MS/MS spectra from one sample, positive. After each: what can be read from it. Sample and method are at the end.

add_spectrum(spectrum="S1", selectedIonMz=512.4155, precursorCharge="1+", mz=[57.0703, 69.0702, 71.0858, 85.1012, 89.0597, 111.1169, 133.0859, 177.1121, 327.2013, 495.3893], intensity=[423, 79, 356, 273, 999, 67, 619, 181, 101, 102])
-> Tentatively Dodecylheptaglycol, CCCCCCCCCCCCOCCOCCOCCOCCOCCOCCOCCO or a related isomer (C26H54O8, [M+NH4]+). Class: Organooxygen compounds. (p = 0.54). tR 4.6 min.
Peak formulas, by exact mass: m/z 57.0703 C4H9+; m/z 69.0702 C5H9+; m/z 71.0858 C5H11+; m/z 85.1012 C6H13+; m/z 89.0597 C4H9O2+; m/z 111.1169 C8H15+; m/z 133.0859 C6H13O3+; m/z 177.1121 C8H17O4+; m/z 327.2013 C14H31O8+; m/z 495.3893 C26H55O8+
Ranked candidates for C26H54O8 [M+NH4]+: Dodecylheptaglycol, CCCCCCCCCCCCOCCOCCOCCOCCOCCOCCOCCO (54%); other (46%)

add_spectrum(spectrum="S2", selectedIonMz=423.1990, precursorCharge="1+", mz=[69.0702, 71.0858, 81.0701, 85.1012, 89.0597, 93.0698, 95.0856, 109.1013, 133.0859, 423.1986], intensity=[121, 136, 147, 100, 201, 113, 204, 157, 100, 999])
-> Best ion formula, uncertain: C20H32NaO8+. (p = 0.63). tR 4.7 min.
Peak formulas, by exact mass: m/z 69.0702 C5H9+; m/z 71.0858 C5H11+; m/z 81.0701 C6H9+; m/z 85.1012 C6H13+; m/z 89.0597 C4H9O2+; m/z 93.0698 C7H9+; m/z 95.0856 C7H11+; m/z 109.1013 C8H13+; m/z 133.0859 C6H13O3+; m/z 423.1986 C20H32NaO8+ precursor

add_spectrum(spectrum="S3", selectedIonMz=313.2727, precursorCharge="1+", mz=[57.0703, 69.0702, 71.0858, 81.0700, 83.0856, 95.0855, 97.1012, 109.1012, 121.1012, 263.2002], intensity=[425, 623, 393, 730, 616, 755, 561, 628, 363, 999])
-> Composition C19H37O3+; not identified further. (p = 1.00). tR 4.7 min.
Peak formulas, by exact mass: m/z 57.0703 C4H9+; m/z 69.0702 C5H9+; m/z 71.0858 C5H11+; m/z 81.0700 C6H9+; m/z 83.0856 C6H11+; m/z 95.0855 C7H11+; m/z 97.1012 C7H13+; m/z 109.1012 C8H13+; m/z 121.1012 C9H13+

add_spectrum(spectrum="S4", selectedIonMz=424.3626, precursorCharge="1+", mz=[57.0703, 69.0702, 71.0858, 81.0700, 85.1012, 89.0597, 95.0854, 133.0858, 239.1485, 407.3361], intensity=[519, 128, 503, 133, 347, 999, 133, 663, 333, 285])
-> Tentatively Laureth-5, CCCCCCCCCCCCOCCOCCOCCOCCOCCO or a related isomer (C22H46O6, [M+NH4]+). Class: Organooxygen compounds. (p = 0.66). tR 4.7 min.
Peak formulas, by exact mass: m/z 57.0703 C4H9+; m/z 69.0702 C5H9+; m/z 71.0858 C5H11+; m/z 81.0700 C6H9+; m/z 85.1012 C6H13+; m/z 95.0854 C7H11+; m/z 239.1485 C10H23O6+; m/z 407.3361 C22H47O6+
Ranked candidates for C22H46O6 [M+NH4]+: Laureth-5, CCCCCCCCCCCCOCCOCCOCCOCCOCCO (66%); CCCCCC(C)CCCCCOCCOCCOCCOCCOCCO (7%); CCCCCCCCC(C)CCOCCOCCOCCOCCOCCO (6%); CCCCCCC(C)CCCCOCCOCCOCCOCCOCCO (3%); other (18%)

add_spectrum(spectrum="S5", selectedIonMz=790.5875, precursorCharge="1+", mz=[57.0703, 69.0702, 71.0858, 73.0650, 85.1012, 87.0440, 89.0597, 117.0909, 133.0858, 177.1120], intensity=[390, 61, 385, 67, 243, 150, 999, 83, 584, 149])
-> Ion C39H84NO14+, likely [M+NH4]+ of C39H80O14; structure open. Class: Organooxygen compounds. (p = 0.90). tR 4.7 min.
Peak formulas, by exact mass: m/z 57.0703 C4H9+; m/z 69.0702 C5H9+; m/z 71.0858 C5H11+; m/z 73.0650 C4H9O+; m/z 85.1012 C6H13+; m/z 87.0440 C4H7O2+; m/z 89.0597 C4H9O2+; m/z 117.0909 C6H13O2+; m/z 133.0858 C6H13O3+; m/z 177.1120 C8H17O4+
Ranked candidates for C39H80O14 [M+NH4]+: CCCCCCCCCCCCCOCCOCCOCCOCCOCCOCCOCCOCCOCCOCCOCCOCCOCCO (26%); CC(C)CCCCCCCCCCOCCOCCOCCOCCOCCOCCOCCOCCOCCOCCOCCOCCOCCO (5%); other (69%)

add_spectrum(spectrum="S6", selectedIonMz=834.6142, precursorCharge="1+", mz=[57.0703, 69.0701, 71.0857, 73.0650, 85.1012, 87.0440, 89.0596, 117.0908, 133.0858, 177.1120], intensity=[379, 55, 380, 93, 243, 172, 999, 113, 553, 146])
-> Ion C41H88NO15+, likely [M+NH4]+ of C41H84O15; structure open. Class: Organooxygen compounds. (p = 0.83). tR 4.7 min.
Peak formulas, by exact mass: m/z 57.0703 C4H9+; m/z 69.0701 C5H9+; m/z 71.0857 C5H11+; m/z 73.0650 C4H9O+; m/z 85.1012 C6H13+; m/z 87.0440 C4H7O2+; m/z 89.0596 C4H9O2+; m/z 117.0908 C6H13O2+; m/z 133.0858 C6H13O3+; m/z 177.1120 C8H17O4+
Ranked candidates for C41H84O15 [M+NH4]+: CCCCCCCCCCCCCOCCOCCOCCOCCOCCOCCOCCOCCOCCOCCOCCOCCOCCOCCO (28%); CC(C)CCCCCCCCCCOCCOCCOCCOCCOCCOCCOCCOCCOCCOCCOCCOCCOCCOCCO (6%); other (66%)

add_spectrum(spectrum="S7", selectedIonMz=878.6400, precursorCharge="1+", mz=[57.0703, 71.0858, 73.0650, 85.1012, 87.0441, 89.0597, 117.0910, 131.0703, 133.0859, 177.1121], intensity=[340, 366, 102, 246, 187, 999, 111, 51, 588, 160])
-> Tentatively CCCCCCCCCCCCCOCCOCCOCCOCCOCCOCCOCCOCCOCCOCCOCCOCCOCCOCCOCCO or a related isomer (C43H88O16, [M+NH4]+). Class: Organooxygen compounds. (p = 0.51). tR 4.8 min.
Peak formulas, by exact mass: m/z 57.0703 C4H9+; m/z 71.0858 C5H11+; m/z 73.0650 C4H9O+; m/z 85.1012 C6H13+; m/z 87.0441 C4H7O2+; m/z 89.0597 C4H9O2+; m/z 117.0910 C6H13O2+; m/z 131.0703 C6H11O3+; m/z 133.0859 C6H13O3+; m/z 177.1121 C8H17O4+
Ranked candidates for C43H88O16 [M+NH4]+: CCCCCCCCCCCCCOCCOCCOCCOCCOCCOCCOCCOCCOCCOCCOCCOCCOCCOCCOCCO (28%); CC(C)CCCCCCCCCCOCCOCCOCCOCCOCCOCCOCCOCCOCCOCCOCCOCCOCCOCCOCCO (7%); other (65%)

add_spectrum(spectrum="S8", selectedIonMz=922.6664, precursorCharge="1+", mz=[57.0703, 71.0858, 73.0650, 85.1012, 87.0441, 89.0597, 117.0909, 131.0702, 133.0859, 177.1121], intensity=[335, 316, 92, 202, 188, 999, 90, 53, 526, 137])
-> Tentatively CCCCCCCCCCCCCOCCOCCOCCOCCOCCOCCOCCOCCOCCOCCOCCOCCOCCOCCOCCOCCO or a related isomer (C45H92O17, [M+NH4]+). (p = 0.51). tR 4.8 min.
Peak formulas, by exact mass: m/z 57.0703 C4H9+; m/z 71.0858 C5H11+; m/z 73.0650 C4H9O+; m/z 85.1012 C6H13+; m/z 87.0441 C4H7O2+; m/z 89.0597 C4H9O2+; m/z 117.0909 C6H13O2+; m/z 131.0702 C6H11O3+; m/z 133.0859 C6H13O3+; m/z 177.1121 C8H17O4+
Ranked candidates for C45H92O17 [M+NH4]+: CCCCCCCCCCCCCOCCOCCOCCOCCOCCOCCOCCOCCOCCOCCOCCOCCOCCOCCOCCOCCO (33%); CC(C)CCCCCCCCCCOCCOCCOCCOCCOCCOCCOCCOCCOCCOCCOCCOCCOCCOCCOCCOCCO (9%); other (58%)

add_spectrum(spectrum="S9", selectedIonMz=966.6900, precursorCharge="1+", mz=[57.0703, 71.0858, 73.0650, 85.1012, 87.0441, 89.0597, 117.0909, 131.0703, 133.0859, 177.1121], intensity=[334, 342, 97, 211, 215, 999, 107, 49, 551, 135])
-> Tentatively CCCCCCCCCCCCCOCCOCCOCCOCCOCCOCCOCCOCCOCCOCCOCCOCCOCCOCCOCCOCCOCCO or a related isomer (C47H96O18, [M+NH4]+). (p = 0.51). tR 4.8 min.
Peak formulas, by exact mass: m/z 57.0703 C4H9+; m/z 71.0858 C5H11+; m/z 73.0650 C4H9O+; m/z 85.1012 C6H13+; m/z 87.0441 C4H7O2+; m/z 89.0597 C4H9O2+; m/z 117.0909 C6H13O2+; m/z 131.0703 C6H11O3+; m/z 133.0859 C6H13O3+; m/z 177.1121 C8H17O4+
Ranked candidates for C47H96O18 [M+NH4]+: CCCCCCCCCCCCCOCCOCCOCCOCCOCCOCCOCCOCCOCCOCCOCCOCCOCCOCCOCCOCCOCCO (28%); CC(C)CCCCCCCCCCOCCOCCOCCOCCOCCOCCOCCOCCOCCOCCOCCOCCOCCOCCOCCOCCOCCO (15%); other (57%)

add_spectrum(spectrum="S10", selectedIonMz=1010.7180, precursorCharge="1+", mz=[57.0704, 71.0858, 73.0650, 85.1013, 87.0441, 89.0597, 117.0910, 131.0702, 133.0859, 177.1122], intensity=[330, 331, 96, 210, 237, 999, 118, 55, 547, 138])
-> Ion C49H104NO19+, likely [M+NH4]+ of C49H100O19; structure open. (p = 0.84). tR 4.8 min.
Peak formulas, by exact mass: m/z 57.0704 C4H9+; m/z 71.0858 C5H11+; m/z 73.0650 C4H9O+; m/z 85.1013 C6H13+; m/z 87.0441 C4H7O2+; m/z 89.0597 C4H9O2+; m/z 117.0910 C6H13O2+; m/z 131.0702 C6H11O3+; m/z 133.0859 C6H13O3+; m/z 177.1122 C8H17O4+
Ranked candidates for C49H100O19 [M+NH4]+: CCCCCCCCCCCCCOCCOCCOCCOCCOCCOCCOCCOCCOCCOCCOCCOCCOCCOCCOCCOCCOCCOCCO (18%); CC(C)CCCCCCCCCCOCCOCCOCCOCCOCCOCCOCCOCCOCCOCCOCCOCCOCCOCCOCCOCCOCCOCCO (5%); other (77%)

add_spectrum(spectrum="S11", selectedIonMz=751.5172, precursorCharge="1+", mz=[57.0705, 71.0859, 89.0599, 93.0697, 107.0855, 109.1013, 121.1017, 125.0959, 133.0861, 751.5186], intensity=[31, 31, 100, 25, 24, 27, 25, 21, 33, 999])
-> Ion C37H76NaO13+, likely [M+Na]+ of C37H76O13; structure open. Another ion of the same compound would help confirm this. (p = 0.82). tR 4.8 min.
Peak formulas, by exact mass: m/z 57.0705 C4H9+; m/z 71.0859 C5H11+; m/z 89.0599 C4H9O2+; m/z 93.0697 C7H9+; m/z 107.0855 C8H11+; m/z 109.1013 C8H13+; m/z 121.1017 C9H13+; m/z 125.0959 C8H13O+; m/z 133.0861 C6H13O3+; m/z 751.5186 C37H76NaO13+ precursor

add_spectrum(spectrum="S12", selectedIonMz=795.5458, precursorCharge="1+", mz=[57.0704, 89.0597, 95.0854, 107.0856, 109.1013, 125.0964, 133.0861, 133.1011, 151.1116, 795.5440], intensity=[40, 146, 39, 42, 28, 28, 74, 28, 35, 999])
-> Ion C39H80NaO14+, likely [M+Na]+ of C39H80O14; structure open. Another ion of the same compound would help confirm this. (p = 0.73). tR 4.9 min.
Peak formulas, by exact mass: m/z 57.0704 C4H9+; m/z 89.0597 C4H9O2+; m/z 95.0854 C7H11+; m/z 107.0856 C8H11+; m/z 109.1013 C8H13+; m/z 125.0964 C8H13O+; m/z 133.0861 C6H13O3+; m/z 133.1011 C10H13+; m/z 151.1116 C10H15O+; m/z 795.5440 C39H80NaO14+ precursor

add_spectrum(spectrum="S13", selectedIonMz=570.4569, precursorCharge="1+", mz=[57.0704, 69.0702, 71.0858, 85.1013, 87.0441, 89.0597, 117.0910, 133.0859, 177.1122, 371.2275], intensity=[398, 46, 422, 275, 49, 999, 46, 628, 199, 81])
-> Tentatively CCCCCCCCCCCCCOCCOCCOCCOCCOCCOCCOCCOCCO or a related isomer (C29H60O9, [M+NH4]+). Class: Organooxygen compounds. (p = 0.52). tR 4.9 min.
Peak formulas, by exact mass: m/z 57.0704 C4H9+; m/z 69.0702 C5H9+; m/z 71.0858 C5H11+; m/z 85.1013 C6H13+; m/z 87.0441 C4H7O2+; m/z 89.0597 C4H9O2+; m/z 117.0910 C6H13O2+; m/z 133.0859 C6H13O3+; m/z 177.1122 C8H17O4+; m/z 371.2275 C16H35O9+
Ranked candidates for C29H60O9 [M+NH4]+: CCCCCCCCCCCCCOCCOCCOCCOCCOCCOCCOCCOCCO (41%); CC(C)CCCCCCCCCCOCCOCCOCCOCCOCCOCCOCCOCCO (10%); other (49%)

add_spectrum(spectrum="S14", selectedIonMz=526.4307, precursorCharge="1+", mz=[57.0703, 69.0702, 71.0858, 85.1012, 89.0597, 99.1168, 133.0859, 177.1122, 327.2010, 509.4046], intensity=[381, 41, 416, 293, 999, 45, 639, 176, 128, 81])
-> Tentatively CCCCCCCCCCCCCOCCOCCOCCOCCOCCOCCOCCO or a related isomer (C27H56O8, [M+NH4]+). Class: Organooxygen compounds. (p = 0.69). tR 4.9 min.
Peak formulas, by exact mass: m/z 57.0703 C4H9+; m/z 69.0702 C5H9+; m/z 71.0858 C5H11+; m/z 85.1012 C6H13+; m/z 99.1168 C7H15+; m/z 327.2010 C14H31O8+; m/z 509.4046 C27H57O8+
Ranked candidates for C27H56O8 [M+NH4]+: CCCCCCCCCCCCCOCCOCCOCCOCCOCCOCCOCCO (69%); CC(C)CCCCCCCCCCOCCOCCOCCOCCOCCOCCOCCO (4%); other (27%)

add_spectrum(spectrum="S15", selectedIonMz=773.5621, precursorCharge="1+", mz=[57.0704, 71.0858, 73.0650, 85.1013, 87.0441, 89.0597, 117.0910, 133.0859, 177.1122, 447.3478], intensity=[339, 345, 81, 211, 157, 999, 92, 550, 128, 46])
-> Ion C39H81O14+, likely [M+H]+ of C39H80O14; structure open. (p = 0.82). tR 4.9 min.
Peak formulas, by exact mass: m/z 57.0704 C4H9+; m/z 71.0858 C5H11+; m/z 73.0650 C4H9O+; m/z 85.1013 C6H13+; m/z 87.0441 C4H7O2+; m/z 89.0597 C4H9O2+; m/z 117.0910 C6H13O2+; m/z 133.0859 C6H13O3+; m/z 177.1122 C8H17O4+
Ranked candidates for C39H80O14 [M+H]+: CCCCCCCCCCCCCOCCOCCOCCOCCOCCOCCOCCOCCOCCOCCOCCOCCOCCO (29%); CC(C)CCCCCCCCCCOCCOCCOCCOCCOCCOCCOCCOCCOCCOCCOCCOCCOCCO (4%); other (67%)

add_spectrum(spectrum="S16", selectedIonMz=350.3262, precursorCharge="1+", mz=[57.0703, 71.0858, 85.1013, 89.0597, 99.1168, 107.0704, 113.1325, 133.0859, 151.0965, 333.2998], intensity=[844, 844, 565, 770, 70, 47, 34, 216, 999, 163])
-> Tentatively 2-[2-(2-tridecoxyethoxy)ethoxy]ethanol, CCCCCCCCCCCCCOCCOCCOCCO or a related isomer (C19H40O4, [M+NH4]+). Class: Organooxygen compounds. (p = 0.59). tR 4.9 min.
Peak formulas, by exact mass: m/z 57.0703 C4H9+; m/z 71.0858 C5H11+; m/z 85.1013 C6H13+; m/z 99.1168 C7H15+; m/z 107.0704 C4H11O3+; m/z 151.0965 C6H15O4+; m/z 333.2998 C19H41O4+
Ranked candidates for C19H40O4 [M+NH4]+: 2-[2-(2-tridecoxyethoxy)ethoxy]ethanol, CCCCCCCCCCCCCOCCOCCOCCO (59%); 2-[2-[2-(11-methyldodecoxy)ethoxy]ethoxy]ethanol, CC(C)CCCCCCCCCCOCCOCCOCCO (7%); other (34%)

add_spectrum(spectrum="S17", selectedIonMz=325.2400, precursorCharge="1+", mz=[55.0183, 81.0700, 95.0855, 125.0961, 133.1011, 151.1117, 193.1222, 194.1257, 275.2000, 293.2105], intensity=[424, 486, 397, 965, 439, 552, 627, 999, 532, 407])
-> By mass alone: 133.1011 C10H13+, 125.0961 C8H13O+, 95.0855 C7H11+, 81.0700 C6H9+, 55.0183 C3H3O+. No confident formula. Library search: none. tR 4.9 min.

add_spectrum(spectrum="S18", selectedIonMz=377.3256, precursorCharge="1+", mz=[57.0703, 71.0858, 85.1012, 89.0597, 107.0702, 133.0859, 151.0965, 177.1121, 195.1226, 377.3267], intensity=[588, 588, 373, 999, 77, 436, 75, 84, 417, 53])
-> Tentatively 2-[2-[2-(2-tridecoxyethoxy)ethoxy]ethoxy]ethanol, CCCCCCCCCCCCCOCCOCCOCCOCCO or a related isomer (C21H44O5, [M+H]+). Class: Organooxygen compounds. (p = 0.58). tR 4.9 min.
Peak formulas, by exact mass: m/z 57.0703 C4H9+; m/z 71.0858 C5H11+; m/z 85.1012 C6H13+; m/z 107.0702 C4H11O3+; m/z 151.0965 C6H15O4+; m/z 195.1226 C8H19O5+; m/z 377.3267 C21H45O5+ precursor
Ranked candidates for C21H44O5 [M+H]+: 2-[2-[2-(2-tridecoxyethoxy)ethoxy]ethoxy]ethanol, CCCCCCCCCCCCCOCCOCCOCCOCCO (58%); other (42%)

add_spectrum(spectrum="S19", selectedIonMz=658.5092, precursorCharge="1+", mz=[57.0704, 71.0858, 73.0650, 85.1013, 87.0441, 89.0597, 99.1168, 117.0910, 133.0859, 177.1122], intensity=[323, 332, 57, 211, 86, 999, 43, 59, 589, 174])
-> Tentatively C13-Alcohol-10-ethoxylate, CCCCCCCCCCCCCOCCOCCOCCOCCOCCOCCOCCOCCOCCOCCO or a related isomer (C33H68O11, [M+NH4]+). Class: Organooxygen compounds. (p = 0.53). tR 5.0 min.
Peak formulas, by exact mass: m/z 57.0704 C4H9+; m/z 71.0858 C5H11+; m/z 73.0650 C4H9O+; m/z 85.1013 C6H13+; m/z 87.0441 C4H7O2+; m/z 89.0597 C4H9O2+; m/z 99.1168 C7H15+; m/z 117.0910 C6H13O2+; m/z 133.0859 C6H13O3+; m/z 177.1122 C8H17O4+
Ranked candidates for C33H68O11 [M+NH4]+: C13-Alcohol-10-ethoxylate, CCCCCCCCCCCCCOCCOCCOCCOCCOCCOCCOCCOCCOCCOCCO (38%); CC(C)CCCCCCCCCCOCCOCCOCCOCCOCCOCCOCCOCCOCCOCCO (4%); other (58%)

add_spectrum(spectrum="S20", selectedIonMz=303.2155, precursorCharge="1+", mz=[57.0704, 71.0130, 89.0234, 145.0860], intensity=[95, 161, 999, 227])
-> Tentatively dibutyl 2-butoxybutanedioate, CCCCOC(=O)CC(OCCCC)C(=O)OCCCC (C16H30O5, [M+H]+). (p = 0.60). tR 5.0 min.
Peak formulas, by exact mass: m/z 57.0704 C4H9+; m/z 71.0130 C3H3O2+; m/z 89.0234 C3H5O3+; m/z 145.0860 C7H13O3+
Ranked candidates for C16H30O5 [M+H]+: dibutyl 2-butoxybutanedioate, CCCCOC(=O)CC(OCCCC)C(=O)OCCCC (60%); bis(2-methylpropyl) 2-(2-methylpropoxy)butanedioate, CC(C)COC(=O)CC(OCC(C)C)C(=O)OCC(C)C (9%); other (31%)

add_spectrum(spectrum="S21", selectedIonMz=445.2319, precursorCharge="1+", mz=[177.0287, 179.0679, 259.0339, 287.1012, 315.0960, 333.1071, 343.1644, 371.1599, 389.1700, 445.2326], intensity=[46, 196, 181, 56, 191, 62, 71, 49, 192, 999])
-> Tentatively dibutyl 2-dibutoxyphosphorylbutanedioate, CCCCOC(=O)CC(C(=O)OCCCC)P(=O)(OCCCC)OCCCC (C20H39O7P, [M+Na]+). Class: Organic phosphonic acids and derivatives. (p = 0.54). tR 5.0 min.
Peak formulas, by exact mass: m/z 177.0287 C4H11NaO4P+; m/z 179.0679 C8H12NaO3+; m/z 259.0339 C8H13NaO6P+; m/z 287.1012 C11H21NaO5P+; m/z 315.0960 C12H21NaO6P+; m/z 333.1071 C12H23NaO7P+; m/z 343.1644 C15H29NaO5P+; m/z 371.1599 C16H29NaO6P+; m/z 389.1700 C16H31NaO7P+; m/z 445.2326 C20H39NaO7P+ precursor
Ranked candidates for C20H39O7P [M+Na]+: dibutyl 2-dibutoxyphosphorylbutanedioate, CCCCOC(=O)CC(C(=O)OCCCC)P(=O)(OCCCC)OCCCC (54%); CC(C)COC(=O)CC(C(=O)OCC(C)C)P(=O)(OCC(C)C)OCC(C)C (in silico) (6%); other (40%)

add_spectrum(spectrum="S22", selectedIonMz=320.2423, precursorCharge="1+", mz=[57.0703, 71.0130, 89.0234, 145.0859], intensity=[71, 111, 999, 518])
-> Tentatively dibutyl 2-butoxybutanedioate, CCCCOC(=O)CC(OCCCC)C(=O)OCCCC (C16H30O5, [M+NH4]+). (p = 0.55). tR 5.0 min.
Peak formulas, by exact mass: m/z 57.0703 C4H9+; m/z 71.0130 C3H3O2+; m/z 89.0234 C3H5O3+; m/z 145.0859 C7H13O3+
Ranked candidates for C16H30O5 [M+NH4]+: dibutyl 2-butoxybutanedioate, CCCCOC(=O)CC(OCCCC)C(=O)OCCCC (55%); bis(2-methylpropyl) 2-(2-methylpropoxy)butanedioate, CC(C)COC(=O)CC(OCC(C)C)C(=O)OCC(C)C (15%); bis(2-methylpropyl) 2-butoxybutanedioate, CCCCOC(CC(=O)OCC(C)C)C(=O)OCC(C)C (4%); other (26%)

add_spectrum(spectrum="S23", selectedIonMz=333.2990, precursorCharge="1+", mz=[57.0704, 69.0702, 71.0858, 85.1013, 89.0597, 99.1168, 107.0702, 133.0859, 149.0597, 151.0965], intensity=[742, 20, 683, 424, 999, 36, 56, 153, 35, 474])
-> Tentatively 2-[2-(2-tridecoxyethoxy)ethoxy]ethanol, CCCCCCCCCCCCCOCCOCCOCCO or a related isomer (C19H40O4, [M+H]+). Class: Organooxygen compounds. (p = 0.65). tR 5.0 min.
Peak formulas, by exact mass: m/z 57.0704 C4H9+; m/z 71.0858 C5H11+; m/z 85.1013 C6H13+; m/z 107.0702 C4H11O3+; m/z 151.0965 C6H15O4+
Ranked candidates for C19H40O4 [M+H]+: 2-[2-(2-tridecoxyethoxy)ethoxy]ethanol, CCCCCCCCCCCCCOCCOCCOCCO (65%); 2-[2-[2-(11-methyldodecoxy)ethoxy]ethoxy]ethanol, CC(C)CCCCCCCCCCOCCOCCOCCO (4%); other (31%)

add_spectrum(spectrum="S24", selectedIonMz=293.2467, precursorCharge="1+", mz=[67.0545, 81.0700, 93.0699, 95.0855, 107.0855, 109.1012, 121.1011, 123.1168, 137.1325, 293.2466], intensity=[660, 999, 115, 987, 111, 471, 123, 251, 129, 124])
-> A weak lead: FA 18:3 methyl ester, C19H32O2, [M+H]+. (p = 0.59). tR 5.0 min.
Peak formulas, by exact mass: m/z 67.0545 C5H7+; m/z 81.0700 C6H9+; m/z 93.0699 C7H9+; m/z 95.0855 C7H11+; m/z 107.0855 C8H11+; m/z 109.1012 C8H13+; m/z 121.1011 C9H13+; m/z 123.1168 C9H15+; m/z 137.1325 C10H17+; m/z 293.2466 C19H33O2+ precursor

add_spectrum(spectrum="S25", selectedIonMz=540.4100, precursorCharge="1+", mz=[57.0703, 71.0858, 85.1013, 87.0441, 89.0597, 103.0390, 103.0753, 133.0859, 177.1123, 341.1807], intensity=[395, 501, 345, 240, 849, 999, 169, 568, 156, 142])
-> Tentatively CCCCCCCCCCCCCOCCOCCOCCOCCOCCOCCOCC(=O)O or a related isomer (C27H54O9, [M+NH4]+). Class: Carboxylic acids and derivatives. (p = 0.68). tR 5.0 min.
Peak formulas, by exact mass: m/z 57.0703 C4H9+; m/z 71.0858 C5H11+; m/z 85.1013 C6H13+; m/z 87.0441 C4H7O2+; m/z 89.0597 C4H9O2+; m/z 103.0390 C4H7O3+; m/z 103.0753 C5H11O2+; m/z 133.0859 C6H13O3+; m/z 177.1123 C8H17O4+; m/z 341.1807 C14H29O9+
Ranked candidates for C27H54O9 [M+NH4]+: CCCCCCCCCCCCCOCCOCCOCCOCCOCCOCCOCC(=O)O (68%); other (32%)

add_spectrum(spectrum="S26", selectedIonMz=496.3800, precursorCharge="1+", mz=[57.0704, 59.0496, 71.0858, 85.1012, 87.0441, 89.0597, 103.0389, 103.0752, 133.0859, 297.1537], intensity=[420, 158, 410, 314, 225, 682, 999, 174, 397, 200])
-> By mass alone: 133.0859 C6H13O3+, 103.0752 C5H11O2+, 103.0389 C4H7O3+, 89.0597 C4H9O2+, 87.0441 C4H7O2+, 85.1012 C6H13+, 71.0858 C5H11+, 59.0496 C3H7O+, 57.0704 C4H9+. No confident formula. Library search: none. tR 5.0 min.

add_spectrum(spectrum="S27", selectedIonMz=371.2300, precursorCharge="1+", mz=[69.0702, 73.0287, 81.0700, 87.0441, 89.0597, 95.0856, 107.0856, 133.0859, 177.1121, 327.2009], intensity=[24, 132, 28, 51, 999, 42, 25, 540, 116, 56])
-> Likely Octaethylene glycol, OCCOCCOCCOCCOCCOCCOCCOCCO or a close isomer (C16H34O9, [M+H]+). (p = 0.77). tR 5.0 min.
Peak formulas, by exact mass: m/z 73.0287 C3H5O2+; m/z 87.0441 C4H7O2+; m/z 89.0597 C4H9O2+; m/z 95.0856 C7H11+; m/z 133.0859 C6H13O3+; m/z 177.1121 C8H17O4+; m/z 327.2009 C14H31O8+
Ranked candidates for C16H34O9 [M+H]+: Octaethylene glycol, OCCOCCOCCOCCOCCOCCOCCOCCO (46%); other (54%)

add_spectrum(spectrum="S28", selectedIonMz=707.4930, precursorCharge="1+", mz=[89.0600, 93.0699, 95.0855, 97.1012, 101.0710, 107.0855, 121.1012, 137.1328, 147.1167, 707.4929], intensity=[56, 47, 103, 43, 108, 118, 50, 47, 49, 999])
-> By mass alone: 147.1167 C11H15+, 137.1328 C10H17+, 121.1012 C9H13+, 107.0855 C8H11+, 101.0710 C4H9N2O+, 97.1012 C7H13+, 95.0855 C7H11+, 93.0699 C7H9+, 89.0600 C4H9O2+. Tentative formulas, best first: C36H72N2O9P+ (100% of fragment height). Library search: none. tR 5.1 min.

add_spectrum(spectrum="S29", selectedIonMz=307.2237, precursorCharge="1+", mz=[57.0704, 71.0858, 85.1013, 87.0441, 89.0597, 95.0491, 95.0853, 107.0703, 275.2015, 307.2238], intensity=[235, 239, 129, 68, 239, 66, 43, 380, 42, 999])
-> Ion C17H32NaO3+, likely [M+Na]+ of C17H32O3; structure open. Another ion of the same compound would help confirm this. (p = 0.77). tR 5.1 min.
Peak formulas, by exact mass: m/z 57.0704 C4H9+; m/z 71.0858 C5H11+; m/z 85.1013 C6H13+; m/z 87.0441 C4H7O2+; m/z 95.0491 C6H7O+; m/z 95.0853 C7H11+; m/z 107.0703 C4H11O3+; m/z 307.2238 C17H32NaO3+ precursor

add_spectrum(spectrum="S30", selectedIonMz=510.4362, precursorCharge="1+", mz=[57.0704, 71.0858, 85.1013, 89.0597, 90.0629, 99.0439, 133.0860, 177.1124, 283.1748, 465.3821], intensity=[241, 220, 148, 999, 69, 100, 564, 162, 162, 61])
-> Tentatively CCCCCCCCCCCCCCCOCCOCCOCCOCCOCCOCCO or a related isomer (C27H56O7, [M+NH4]+). Class: Organooxygen compounds. (p = 0.52). tR 5.1 min.
Peak formulas, by exact mass: m/z 57.0704 C4H9+; m/z 71.0858 C5H11+; m/z 85.1013 C6H13+; m/z 99.0439 C5H7O2+; m/z 283.1748 C12H27O7+
Ranked candidates for C27H56O7 [M+NH4]+: CCCCCCCCCCCCCCCOCCOCCOCCOCCOCCOCCO (37%); other (63%)

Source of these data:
Source given for the study: environmental samples
Instrument: Q Exactive
Preparation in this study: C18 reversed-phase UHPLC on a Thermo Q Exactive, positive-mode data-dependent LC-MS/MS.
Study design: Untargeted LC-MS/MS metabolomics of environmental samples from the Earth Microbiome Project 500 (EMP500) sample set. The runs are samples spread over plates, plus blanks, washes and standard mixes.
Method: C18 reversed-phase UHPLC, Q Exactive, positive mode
Study: EMP 500 Metabolomics
